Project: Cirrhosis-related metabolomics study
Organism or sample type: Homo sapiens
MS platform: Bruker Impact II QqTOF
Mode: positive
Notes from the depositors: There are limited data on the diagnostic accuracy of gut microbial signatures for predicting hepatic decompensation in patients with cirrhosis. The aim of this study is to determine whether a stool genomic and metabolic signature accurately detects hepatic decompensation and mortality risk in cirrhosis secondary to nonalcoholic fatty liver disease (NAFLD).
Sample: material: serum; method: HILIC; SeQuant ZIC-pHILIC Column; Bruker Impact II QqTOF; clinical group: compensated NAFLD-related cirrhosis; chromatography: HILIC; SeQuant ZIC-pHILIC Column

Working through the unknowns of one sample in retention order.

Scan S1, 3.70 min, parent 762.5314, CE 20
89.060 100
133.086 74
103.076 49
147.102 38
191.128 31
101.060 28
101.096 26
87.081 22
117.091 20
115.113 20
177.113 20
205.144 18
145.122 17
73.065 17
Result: Low-mass fragments fit 115.113 C7H15O+, 89.060 C4H9O2+. Often a marker: 89.060 (polyethylene glycol unit); isomers are possible. The spectrum may be mixed.

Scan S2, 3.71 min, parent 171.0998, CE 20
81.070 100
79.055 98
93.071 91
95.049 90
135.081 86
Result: Best ion formula, uncertain: C9H15O3+. (p = 0.73).
Fragment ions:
- 79.055 C6H7+ (C3H8O3 lost)
- 81.070 C6H9+ (C3H6O3 lost)
- 93.071 C7H9+ (C2H6O3 lost)
- 95.049 C6H7O+ (C3H8O2 lost)
- 135.081 C9H11O+ (2 H2O lost)

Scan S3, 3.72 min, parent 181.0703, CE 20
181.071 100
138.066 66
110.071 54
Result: Likely formula C7H8N4O2 ([M+H]+, ion C7H9N4O2+). This scan alone may not settle the call. (p = 0.87).
Ranked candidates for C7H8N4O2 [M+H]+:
- 0.17 Theobromine, Cn1cnc2c1c(=O)[nH]c(=O)n2C
- 0.83 none of these
Fragment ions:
- 110.071 C5H8N3+ (C2HNO2 lost)
- 138.066 C6H8N3O+ (HNCO lost)
- 181.071 precursor

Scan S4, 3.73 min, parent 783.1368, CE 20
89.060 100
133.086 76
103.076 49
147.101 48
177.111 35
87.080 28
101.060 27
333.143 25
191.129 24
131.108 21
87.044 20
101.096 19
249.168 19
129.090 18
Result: Low-mass fragments fit 89.060 C4H9O2+, 87.044 C4H7O2+. Often a marker: 89.060 (polyethylene glycol unit); isomers are possible. The spectrum may be mixed.

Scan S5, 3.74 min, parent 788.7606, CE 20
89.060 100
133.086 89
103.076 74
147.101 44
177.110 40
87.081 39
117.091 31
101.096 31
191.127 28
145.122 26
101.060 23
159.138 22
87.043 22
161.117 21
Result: Low-mass fragments fit 89.060 C4H9O2+, 87.043 C4H7O2+. Often a marker: 89.060 (polyethylene glycol unit); isomers are possible. The spectrum may be mixed.

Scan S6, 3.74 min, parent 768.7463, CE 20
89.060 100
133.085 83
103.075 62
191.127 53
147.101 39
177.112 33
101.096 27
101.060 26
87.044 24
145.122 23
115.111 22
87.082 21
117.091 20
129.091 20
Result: Low-mass fragments fit 89.060 C4H9O2+, 87.044 C4H7O2+. Often a marker: 89.060 (polyethylene glycol unit); isomers are possible. The spectrum may be mixed.

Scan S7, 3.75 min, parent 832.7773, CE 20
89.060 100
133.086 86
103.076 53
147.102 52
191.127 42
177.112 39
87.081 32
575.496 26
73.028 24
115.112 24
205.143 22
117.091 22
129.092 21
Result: Low-mass fragments fit 89.060 C4H9O2+, 73.028 C3H5O2+. Often a marker: 89.060 (polyethylene glycol unit); isomers are possible. The spectrum may be mixed.

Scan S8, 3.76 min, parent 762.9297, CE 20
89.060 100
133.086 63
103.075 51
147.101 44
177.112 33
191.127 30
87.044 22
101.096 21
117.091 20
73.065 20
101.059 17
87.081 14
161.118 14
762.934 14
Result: Low-mass fragments fit 89.060 C4H9O2+, 87.044 C4H7O2+. Often a marker: 89.060 (polyethylene glycol unit); isomers are possible. The spectrum may be mixed.

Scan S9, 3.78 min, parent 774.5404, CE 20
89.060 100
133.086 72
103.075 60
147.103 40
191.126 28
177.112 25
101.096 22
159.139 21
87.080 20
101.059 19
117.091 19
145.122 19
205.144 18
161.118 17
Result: Low-mass fragments fit 89.060 C4H9O2+. Often a marker: 89.060 (polyethylene glycol unit); isomers are possible. The spectrum may be mixed.

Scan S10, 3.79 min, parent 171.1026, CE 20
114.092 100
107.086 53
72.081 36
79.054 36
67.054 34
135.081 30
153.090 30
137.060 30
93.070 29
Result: Likely formula C9H14O3 ([M+H]+, ion C9H15O3+). This scan alone may not settle the call. (p = 0.83).
Fragment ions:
- 67.054 C5H7+
- 79.054 C6H7+ (C3H8O3 lost)
- 93.070 C7H9+ (C2H6O3 lost)
- 107.086 C8H11+ (CH2O2 + H2O lost)
- 135.081 C9H11O+ (2 H2O lost)
- 137.060 C8H9O2+ (CH6O lost)
- 153.090 C9H13O2+ (H2O lost)

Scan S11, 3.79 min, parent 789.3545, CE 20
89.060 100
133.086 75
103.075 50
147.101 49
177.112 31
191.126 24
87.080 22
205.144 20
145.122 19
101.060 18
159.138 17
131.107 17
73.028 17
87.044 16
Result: Low-mass fragments fit 89.060 C4H9O2+, 87.044 C4H7O2+, 73.028 C3H5O2+. Often a marker: 89.060 (polyethylene glycol unit); isomers are possible. The spectrum may be mixed.

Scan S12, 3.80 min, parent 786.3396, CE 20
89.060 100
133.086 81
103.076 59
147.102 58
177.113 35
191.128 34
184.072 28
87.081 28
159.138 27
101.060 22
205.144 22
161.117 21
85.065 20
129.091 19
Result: Low-mass fragments fit 89.060 C4H9O2+. Often a marker: 89.060 (polyethylene glycol unit); isomers are possible. The spectrum may be mixed.

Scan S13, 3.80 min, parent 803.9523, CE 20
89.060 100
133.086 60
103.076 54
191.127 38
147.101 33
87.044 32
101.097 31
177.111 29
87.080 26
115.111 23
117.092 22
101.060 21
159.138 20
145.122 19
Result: Low-mass fragments fit 89.060 C4H9O2+, 87.044 C4H7O2+. Often a marker: 89.060 (polyethylene glycol unit); isomers are possible. The spectrum may be mixed.

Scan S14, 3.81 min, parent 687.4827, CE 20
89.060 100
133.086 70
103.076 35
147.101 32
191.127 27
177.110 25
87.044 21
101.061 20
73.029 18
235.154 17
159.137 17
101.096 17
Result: Low-mass fragments fit 89.060 C4H9O2+, 87.044 C4H7O2+, 73.029 C3H5O2+. Often a marker: 89.060 (polyethylene glycol unit); isomers are possible. The spectrum may be mixed.

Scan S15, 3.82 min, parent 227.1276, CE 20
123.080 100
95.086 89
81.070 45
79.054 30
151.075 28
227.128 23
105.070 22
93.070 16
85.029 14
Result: Likely formula C12H18O4 ([M+H]+, ion C12H19O4+). (p = 0.84).
Fragment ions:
- 79.054 C6H7+
- 81.070 C6H9+
- 85.029 C4H5O2+
- 93.070 C7H9+
- 95.086 C7H11+
- 105.070 C8H9+
- 123.080 C8H11O+
- 151.075 C9H11O2+ (C3H8O2 lost)
- 227.128 precursor

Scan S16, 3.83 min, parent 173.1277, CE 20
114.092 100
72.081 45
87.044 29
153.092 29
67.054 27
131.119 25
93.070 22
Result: Likely formula C8H16N2O2 ([M+H]+, ion C8H17N2O2+). (p = 0.89) The spectrum may be mixed.
Ranked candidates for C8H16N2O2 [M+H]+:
- 0.25 N-(4-acetamidobutyl)acetamide, CC(=O)NCCCCNC(C)=O
- 0.75 none of these
Fragment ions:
- 67.054 C5H7+
- 72.081 C4H10N+
- 87.044 C4H7O2+ (C4H10N2 lost)
- 93.070 C7H9+ (CH8N2O2 lost)
- 114.092 C6H12NO+ (C2H5NO lost)
- 131.119 C6H15N2O+ (C2H2O lost)

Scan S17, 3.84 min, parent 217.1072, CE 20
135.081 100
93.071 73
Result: Likely formula C10H16O5 ([M+H]+, ion C10H17O5+). This scan alone may not settle the call. (p = 0.71).
Fragment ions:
- 93.071 C7H9+
- 135.081 C9H11O+ (CH6O4 lost)

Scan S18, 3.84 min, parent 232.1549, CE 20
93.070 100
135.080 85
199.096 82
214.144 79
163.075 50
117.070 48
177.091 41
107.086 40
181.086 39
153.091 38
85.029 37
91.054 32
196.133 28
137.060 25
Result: Composition C11H22NO4+; not identified further. This scan alone may not settle the call. (p = 0.96).
Fragment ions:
- 85.029 C4H5O2+
- 91.054 C7H7+
- 93.070 C7H9+
- 107.086 C8H11+
- 117.070 C9H9+
- 135.080 C9H11O+ (C2H11NO3 lost)
- 137.060 C8H9O2+ (C3H13NO2 lost)
- 153.091 C9H13O2+ (C2H9NO2 lost)
- 196.133 C11H18NO2+ (2 H2O lost)
- 214.144 C11H20NO3+ (H2O lost)

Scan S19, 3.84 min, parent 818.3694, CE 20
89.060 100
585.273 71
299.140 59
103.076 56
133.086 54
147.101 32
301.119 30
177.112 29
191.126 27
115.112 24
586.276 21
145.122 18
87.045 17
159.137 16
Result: Low-mass fragments fit 89.060 C4H9O2+, 87.045 C4H7O2+. Often a marker: 89.060 (polyethylene glycol unit); isomers are possible. The spectrum may be mixed.

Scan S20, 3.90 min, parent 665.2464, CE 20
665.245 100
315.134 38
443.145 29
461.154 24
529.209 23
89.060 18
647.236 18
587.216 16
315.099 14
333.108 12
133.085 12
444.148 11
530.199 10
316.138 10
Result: Losses from the precursor: H2O to 647.236. Low-mass fragments fit 89.060 C4H9O2+. Often a marker: 89.060 (polyethylene glycol unit); isomers are possible. Candidate ion formulas, none certain: C38H37N2O9+, score 0.14; C33H37N4O11+, score 0.11.

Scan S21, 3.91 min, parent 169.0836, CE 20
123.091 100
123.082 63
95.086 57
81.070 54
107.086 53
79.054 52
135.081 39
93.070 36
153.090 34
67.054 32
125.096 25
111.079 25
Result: Composition C9H13O3+; not identified further. Possibly formed in the source. (p = 0.95).
Fragment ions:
- 67.054 C5H7+
- 79.054 C6H7+ (C3H6O3 lost)
- 81.070 C6H9+ (C3H4O3 lost)
- 93.070 C7H9+ (C2H4O3 lost)
- 95.086 C7H11+ (C2H2O3 lost)
- 107.086 C8H11+ (CH2O3 lost)
- 111.079 C7H11O+ (C2H2O2 lost)
- 123.082 C8H11O+ (CH2O2 lost)

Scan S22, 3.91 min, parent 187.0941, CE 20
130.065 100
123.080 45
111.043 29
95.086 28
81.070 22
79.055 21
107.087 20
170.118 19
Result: Not annotated.

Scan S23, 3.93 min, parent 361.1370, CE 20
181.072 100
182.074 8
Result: Likely Theobromine, Cn1cnc2c1c(=O)[nH]c(=O)n2C (C7H8N4O2, [2M+H]+). Class: Imidazopyrimidines. Another ion of the same compound would help confirm this. (p = 0.75).
Fragment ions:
- 181.072 C7H9N4O2+

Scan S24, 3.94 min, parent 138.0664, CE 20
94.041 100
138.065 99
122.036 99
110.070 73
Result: Best ion formula, uncertain: C6H8N3O+. Possibly formed in the source. (p = 0.86).
Fragment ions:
- 110.070 C5H8N3+ (CO lost)
- 122.036 C5H4N3O+ (CH4 lost)
- 138.065 precursor

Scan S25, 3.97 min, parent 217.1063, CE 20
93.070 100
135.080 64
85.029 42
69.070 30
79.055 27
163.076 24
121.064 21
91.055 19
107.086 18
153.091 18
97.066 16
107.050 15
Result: Likely formula C10H16O5 ([M+H]+, ion C10H17O5+). (p = 0.81).
Fragment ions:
- 69.070 C5H9+
- 79.055 C6H7+
- 85.029 C4H5O2+
- 91.055 C7H7+
- 93.070 C7H9+
- 97.066 C6H9O+
- 107.050 C7H7O+
- 107.086 C8H11+
- 121.064 C8H9O+ (C2H8O4 lost)
- 135.080 C9H11O+ (CH6O4 lost)
- 153.091 C9H13O2+ (CH2O2 + H2O lost)
- 163.076 C10H11O2+ (3 H2O lost)

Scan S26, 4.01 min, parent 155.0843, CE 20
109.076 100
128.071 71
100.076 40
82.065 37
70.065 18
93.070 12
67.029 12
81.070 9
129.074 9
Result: No annotation.

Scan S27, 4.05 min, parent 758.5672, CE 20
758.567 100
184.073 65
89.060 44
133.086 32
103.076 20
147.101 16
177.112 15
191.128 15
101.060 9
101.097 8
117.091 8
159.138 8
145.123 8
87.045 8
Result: Likely formula C42H80NO8P ([M+H]+, ion C42H81NO8P+). Class: Glycerophospholipids. (p = 0.89) The spectrum may be mixed.
Fragment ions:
- 87.045 C4H7O2+
- 101.060 C5H9O2+
- 101.097 C6H13O+
- 103.076 C5H11O2+
- 117.091 C6H13O2+
- 145.123 C8H17O2+
- 147.101 C7H15O3+
- 159.138 C9H19O2+
- 184.073 C5H15NO4P+
- 191.128 C9H19O4+
- 758.567 precursor

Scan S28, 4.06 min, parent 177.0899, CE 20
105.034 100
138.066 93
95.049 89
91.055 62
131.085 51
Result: Likely formula C11H12O2 ([M+H]+, ion C11H13O2+). (p = 0.86).
Fragment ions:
- 91.055 C7H7+ (C4H6O2 lost)
- 95.049 C6H7O+ (C5H6O lost)
- 105.034 C7H5O+ (C4H8O lost)
- 131.085 C10H11+ (CH2O2 lost)

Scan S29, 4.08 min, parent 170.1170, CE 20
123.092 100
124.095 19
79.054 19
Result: Composition C9H16NO2+; not identified further. This scan alone may not settle the call. Some main peaks are unassigned, so the spectrum may be mixed.
